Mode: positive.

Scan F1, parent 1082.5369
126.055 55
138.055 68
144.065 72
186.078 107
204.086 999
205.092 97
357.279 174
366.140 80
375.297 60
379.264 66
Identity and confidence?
By mass alone: 144.065 C6H10NO3+, 138.055 C7H8NO2+, 126.055 C6H8NO2+. Observed at 290 s.

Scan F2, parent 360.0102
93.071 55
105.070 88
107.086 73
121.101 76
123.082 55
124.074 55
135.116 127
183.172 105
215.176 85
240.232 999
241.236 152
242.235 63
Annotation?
By mass alone: 121.101 C9H13+, 105.070 C8H9+. Observed at 298 s.

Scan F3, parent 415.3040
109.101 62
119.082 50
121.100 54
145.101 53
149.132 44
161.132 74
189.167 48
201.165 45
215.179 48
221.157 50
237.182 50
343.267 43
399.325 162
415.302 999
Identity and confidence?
By mass alone: 161.132 C12H17+, 149.132 C11H17+, 145.101 C11H13+, 119.082 C4H11N2O2+, 109.101 C8H13+. Observed at 418 s.

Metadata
Organism or sample type: Acinonyx jubatus
Mass spectrometer: maXis
Preparation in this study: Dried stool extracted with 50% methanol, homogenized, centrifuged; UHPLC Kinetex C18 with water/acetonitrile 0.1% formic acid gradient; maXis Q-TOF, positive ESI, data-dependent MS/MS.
Material: feces
Health: healthy
Treatment: Special Beef diet
Dataset: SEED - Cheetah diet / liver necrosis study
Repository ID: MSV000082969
